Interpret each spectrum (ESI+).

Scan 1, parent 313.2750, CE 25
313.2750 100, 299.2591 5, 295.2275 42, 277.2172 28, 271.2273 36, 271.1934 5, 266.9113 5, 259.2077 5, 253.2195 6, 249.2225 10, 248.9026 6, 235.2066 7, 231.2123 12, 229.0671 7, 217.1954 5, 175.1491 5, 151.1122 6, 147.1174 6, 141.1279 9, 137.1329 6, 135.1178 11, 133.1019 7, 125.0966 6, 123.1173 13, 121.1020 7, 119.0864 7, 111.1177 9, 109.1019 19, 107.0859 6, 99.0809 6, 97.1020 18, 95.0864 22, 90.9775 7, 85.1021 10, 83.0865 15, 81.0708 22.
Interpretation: Composition C19H37O3+; not identified further. Possibly formed in the source. Estimated probability 0.99. The spectrum may be mixed. RT 156 s.
Fragment ions: 81.0708 = C6H9+ | 83.0865 = C6H11+ | 85.1021 = C6H13+ | 95.0864 = C7H11+ | 97.1020 = C7H13+ | 99.0809 = C6H11O+ | 107.0859 = C8H11+ | 109.1019 = C8H13+ | 111.1177 = C8H15+ | 119.0864 = C9H11+ (loss of C10H26O3) | 121.1020 = C9H13+ (loss of C10H24O3) | 123.1173 = C9H15+ (loss of C10H22O3) | 125.0966 = C8H13O+ (loss of C11H24O2) | 133.1019 = C10H13+ (loss of C9H24O3) | 135.1178 = C10H15+ (loss of C9H22O3) | 137.1329 = C10H17+ (loss of C9H20O3) | 141.1279 = C9H17O+ (loss of C10H20O2) | 147.1174 = C11H15+ (loss of C8H22O3) | 151.1122 = C10H15O+ (loss of C9H22O2) | 231.2123 = C17H27+ (loss of C2H10O3) | 235.2066 = C16H27O+ (loss of C3H10O2) | 249.2225 = C17H29O+ (loss of C2H8O2) | 313.2750 = C19H37O3+ precursor

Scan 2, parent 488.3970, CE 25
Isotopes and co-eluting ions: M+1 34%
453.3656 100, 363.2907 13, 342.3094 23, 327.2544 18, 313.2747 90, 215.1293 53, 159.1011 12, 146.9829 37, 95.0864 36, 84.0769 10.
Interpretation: Composition C27H54NO6+; not identified further. A better scan would help confirm this. RT 176 s.

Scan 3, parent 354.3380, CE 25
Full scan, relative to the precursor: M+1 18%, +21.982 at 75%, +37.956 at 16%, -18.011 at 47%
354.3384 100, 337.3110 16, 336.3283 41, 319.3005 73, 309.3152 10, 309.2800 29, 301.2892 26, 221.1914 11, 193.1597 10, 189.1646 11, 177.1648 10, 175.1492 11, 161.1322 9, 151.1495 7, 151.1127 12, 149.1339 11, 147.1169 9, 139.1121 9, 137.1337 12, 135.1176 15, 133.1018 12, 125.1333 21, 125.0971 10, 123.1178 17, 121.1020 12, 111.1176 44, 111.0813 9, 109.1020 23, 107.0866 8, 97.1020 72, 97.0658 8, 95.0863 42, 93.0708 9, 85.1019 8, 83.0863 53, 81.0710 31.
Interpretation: Composition C22H44NO2+; not identified further. Estimated probability 0.96. RT 180 s.
Fragment ions: 81.0710 = C6H9+ | 83.0863 = C6H11+ | 85.1019 = C6H13+ | 93.0708 = C7H9+ | 95.0863 = C7H11+ | 97.0658 = C6H9O+ | 97.1020 = C7H13+ | 107.0866 = C8H11+ | 109.1020 = C8H13+ | 111.0813 = C7H11O+ | 111.1176 = C8H15+ | 121.1020 = C9H13+ | 123.1178 = C9H15+ | 125.0971 = C8H13O+ | 125.1333 = C9H17+ | 133.1018 = C10H13+ | 135.1176 = C10H15+ | 137.1337 = C10H17+ | 139.1121 = C9H15O+ | 149.1339 = C11H17+ | 151.1127 = C10H15O+ | 151.1495 = C11H19+ | 175.1492 = C13H19+ (loss of C9H25NO2) | 177.1648 = C13H21+ (loss of C9H23NO2) | 189.1646 = C14H21+ (loss of C8H23NO2) | 193.1597 = C13H21O+ (loss of C9H23NO) | 336.3283 = C22H42NO+ (loss of H2O) | 354.3384 = C22H44NO2+ precursor

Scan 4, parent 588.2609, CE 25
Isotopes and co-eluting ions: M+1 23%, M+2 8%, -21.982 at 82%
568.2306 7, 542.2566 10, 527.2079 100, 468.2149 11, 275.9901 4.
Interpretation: Unknown. RT 185 s.

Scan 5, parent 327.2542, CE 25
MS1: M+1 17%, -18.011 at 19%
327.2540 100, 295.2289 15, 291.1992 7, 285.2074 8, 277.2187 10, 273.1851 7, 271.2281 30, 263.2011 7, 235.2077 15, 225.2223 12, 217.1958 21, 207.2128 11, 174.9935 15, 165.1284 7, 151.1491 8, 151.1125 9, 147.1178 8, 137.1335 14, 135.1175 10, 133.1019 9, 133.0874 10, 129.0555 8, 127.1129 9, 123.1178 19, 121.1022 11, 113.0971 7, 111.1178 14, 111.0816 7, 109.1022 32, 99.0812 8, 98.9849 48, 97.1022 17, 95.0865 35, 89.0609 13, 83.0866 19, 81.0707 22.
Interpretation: Composition C19H35O4+; not identified further. A better scan would help confirm this. Estimated probability 0.95. RT 194 s.
Fragment ions: 81.0707 = C6H9+ | 83.0866 = C6H11+ | 95.0865 = C7H11+ | 97.1022 = C7H13+ | 99.0812 = C6H11O+ | 109.1022 = C8H13+ | 111.0816 = C7H11O+ | 111.1178 = C8H15+ | 113.0971 = C7H13O+ | 121.1022 = C9H13+ | 123.1178 = C9H15+ | 127.1129 = C8H15O+ | 129.0555 = C6H9O3+ (loss of C13H26O) | 133.1019 = C10H13+ (loss of C9H22O4) | 135.1175 = C10H15+ (loss of C9H20O4) | 137.1335 = C10H17+ (loss of C9H18O4) | 147.1178 = C11H15+ (loss of C8H20O4) | 151.1125 = C10H15O+ (loss of C9H20O3) | 151.1491 = C11H19+ (loss of C8H16O4) | 165.1284 = C11H17O+ (loss of C8H18O3) | 207.2128 = C15H27+ (loss of C4H8O4) | 225.2223 = C15H29O+ (loss of C4H6O3) | 235.2077 = C16H27O+ (loss of C3H8O3) | 271.2281 = C16H31O3+ (loss of C3H4O) | 277.2187 = C18H29O2+ (loss of CH6O2) | 285.2074 = C16H29O4+ (loss of C3H6) | 295.2289 = C18H31O3+ (loss of CH4O) | 327.2540 = C19H35O4+ precursor

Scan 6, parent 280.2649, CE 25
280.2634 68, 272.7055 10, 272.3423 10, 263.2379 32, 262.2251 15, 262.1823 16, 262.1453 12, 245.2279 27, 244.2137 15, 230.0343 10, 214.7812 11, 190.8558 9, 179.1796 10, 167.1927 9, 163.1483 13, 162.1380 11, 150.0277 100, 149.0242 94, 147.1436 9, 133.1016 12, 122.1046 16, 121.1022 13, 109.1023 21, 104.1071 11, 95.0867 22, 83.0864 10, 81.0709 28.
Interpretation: By mass alone: 121.1022 C9H13+, 109.1023 C8H13+, 95.0867 C7H11+, 83.0864 C6H11+, 81.0709 C6H9+. The spectrum may be mixed. RT 221 s.

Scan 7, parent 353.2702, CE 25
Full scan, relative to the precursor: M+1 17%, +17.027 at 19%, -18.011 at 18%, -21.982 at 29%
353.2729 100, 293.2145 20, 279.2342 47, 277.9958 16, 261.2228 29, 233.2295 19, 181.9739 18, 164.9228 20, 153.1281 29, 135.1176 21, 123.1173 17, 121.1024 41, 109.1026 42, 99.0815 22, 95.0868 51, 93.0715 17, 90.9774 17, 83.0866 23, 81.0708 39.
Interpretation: Tentatively the lipid MG 18:3 (C21H36O4, [M+H]+). Estimated probability 0.69. RT 232 s.
Fragment ions: 81.0708 = C6H9+ | 83.0866 = C6H11+ | 93.0715 = C7H9+ | 95.0868 = C7H11+ | 99.0815 = C6H11O+ | 109.1026 = C8H13+ | 121.1024 = C9H13+ | 123.1173 = C9H15+ | 135.1176 = C10H15+ | 153.1281 = C10H17O+ | 261.2228 = C18H29O+ (loss of C3H8O3) | 279.2342 = C18H31O2+ (loss of C3H6O2) | 293.2145 = C18H29O3+ (loss of C3H8O) | 353.2729 = C21H37O4+ precursor

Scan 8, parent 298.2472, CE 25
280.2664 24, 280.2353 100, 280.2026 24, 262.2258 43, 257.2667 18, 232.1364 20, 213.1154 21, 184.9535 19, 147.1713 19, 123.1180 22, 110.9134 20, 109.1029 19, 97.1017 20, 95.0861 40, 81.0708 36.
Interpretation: Composition C18H33O3+; not identified further. What was isolated is the M+1 isotope of that ion. The spectrum may be mixed. RT 241 s.

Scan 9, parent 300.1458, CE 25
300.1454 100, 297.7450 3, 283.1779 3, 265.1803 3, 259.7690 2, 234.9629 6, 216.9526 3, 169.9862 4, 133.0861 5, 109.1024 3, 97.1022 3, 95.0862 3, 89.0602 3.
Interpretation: Best ion formula, uncertain: C14H22NO6+. This spectrum alone may not be enough to confirm it. Estimated probability 0.66. The spectrum may be mixed. RT 249 s.
Fragment ions: 89.0602 = C4H9O2+ | 95.0862 = C7H11+ | 97.1022 = C7H13+ | 109.1024 = C8H13+ (loss of C6H9NO6) | 133.0861 = C6H13O3+ (loss of C8H9NO3) | 300.1454 = C14H22NO6+ precursor

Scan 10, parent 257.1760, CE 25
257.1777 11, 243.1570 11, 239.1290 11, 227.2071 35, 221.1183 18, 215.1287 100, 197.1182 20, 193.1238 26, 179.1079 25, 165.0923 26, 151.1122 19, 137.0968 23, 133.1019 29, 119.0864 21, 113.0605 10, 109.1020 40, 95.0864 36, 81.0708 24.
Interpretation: C14H25O4+; most likely C14H24O4 as [M+H]+. No structure assigned. Estimated probability 0.82. The spectrum may be mixed. RT 254 s.
Fragment ions: 81.0708 = C6H9+ (loss of C8H16O4) | 95.0864 = C7H11+ (loss of C7H14O4) | 109.1020 = C8H13+ (loss of C6H12O4) | 113.0605 = C6H9O2+ (loss of C8H16O2) | 119.0864 = C9H11+ (loss of C5H14O4) | 133.1019 = C10H13+ (loss of C4H12O4) | 137.0968 = C9H13O+ (loss of C5H12O3) | 151.1122 = C10H15O+ (loss of C4H10O3) | 179.1079 = C11H15O2+ (loss of C3H10O2) | 193.1238 = C12H17O2+ (loss of C2H8O2) | 197.1182 = C11H17O3+ (loss of C3H8O) | 215.1287 = C11H19O4+ (loss of C3H6) | 257.1777 = C14H25O4+ precursor

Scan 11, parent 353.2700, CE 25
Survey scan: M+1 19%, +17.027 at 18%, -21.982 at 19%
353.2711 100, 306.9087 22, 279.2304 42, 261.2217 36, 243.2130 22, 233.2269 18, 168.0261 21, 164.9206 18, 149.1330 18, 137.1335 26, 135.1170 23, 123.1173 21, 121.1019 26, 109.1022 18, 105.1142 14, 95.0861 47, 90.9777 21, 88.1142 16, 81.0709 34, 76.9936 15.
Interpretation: Best ion formula, uncertain: C21H37O4+. A better scan would help confirm this. Estimated probability 0.86. RT 273 s.
Fragment ions: 81.0709 = C6H9+ | 95.0861 = C7H11+ | 109.1022 = C8H13+ | 121.1019 = C9H13+ | 123.1173 = C9H15+ | 135.1170 = C10H15+ | 137.1335 = C10H17+ | 149.1330 = C11H17+ | 243.2130 = C18H27+ (loss of C3H10O4) | 353.2711 = C21H37O4+ precursor

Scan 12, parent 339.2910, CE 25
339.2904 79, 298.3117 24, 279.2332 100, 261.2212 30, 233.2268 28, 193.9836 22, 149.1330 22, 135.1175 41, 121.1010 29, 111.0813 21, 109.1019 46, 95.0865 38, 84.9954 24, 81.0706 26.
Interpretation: Tentatively the lipid MG 18:1 (C21H40O4, [M+H-H2O]+). Estimated probability 0.67. The spectrum may be mixed. RT 283 s.
Fragment ions: 81.0706 = C6H9+ | 95.0865 = C7H11+ | 109.1019 = C8H13+ | 111.0813 = C7H11O+ | 135.1175 = C10H15+ | 149.1330 = C11H17+ (loss of C10H22O3) | 279.2332 = C18H31O2+ (loss of C3H8O) | 339.2904 = C21H39O3+ precursor

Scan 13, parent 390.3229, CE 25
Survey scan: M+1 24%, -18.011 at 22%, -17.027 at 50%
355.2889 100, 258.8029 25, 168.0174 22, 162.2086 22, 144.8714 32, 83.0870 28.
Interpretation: Best ion formula, uncertain: C21H44NO5+. RT 287 s.

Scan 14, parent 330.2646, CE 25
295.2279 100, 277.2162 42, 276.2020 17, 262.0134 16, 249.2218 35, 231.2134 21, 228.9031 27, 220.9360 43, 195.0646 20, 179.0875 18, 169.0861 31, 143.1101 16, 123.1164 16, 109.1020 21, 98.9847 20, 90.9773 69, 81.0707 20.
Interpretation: Best ion formula, uncertain: C18H36NO4+. The spectrum may be mixed. RT 307 s.

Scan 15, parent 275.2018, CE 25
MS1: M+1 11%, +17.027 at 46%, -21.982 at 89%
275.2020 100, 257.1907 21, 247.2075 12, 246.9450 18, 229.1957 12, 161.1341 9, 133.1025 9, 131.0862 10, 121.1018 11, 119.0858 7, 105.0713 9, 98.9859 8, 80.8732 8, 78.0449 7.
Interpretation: Composition C18H27O2+; not identified further. RT 312 s.

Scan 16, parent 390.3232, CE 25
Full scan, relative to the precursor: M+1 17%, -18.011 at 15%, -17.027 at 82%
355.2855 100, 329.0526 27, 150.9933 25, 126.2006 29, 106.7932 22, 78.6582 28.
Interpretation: Best ion formula, uncertain: C21H44NO5+. Some main peaks are unassigned, so the spectrum may be mixed. RT 312 s.

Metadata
Sample origin: Mus musculus
MS platform: Thermo Q Exactive Plus Orbitrap
Time: 16 weeks
Genotype: LBP overexpression knock-in (LBP KI/KI)
Treatment: normal diet
Method: positive mode, reversed phase C18
Material: liver
Sample: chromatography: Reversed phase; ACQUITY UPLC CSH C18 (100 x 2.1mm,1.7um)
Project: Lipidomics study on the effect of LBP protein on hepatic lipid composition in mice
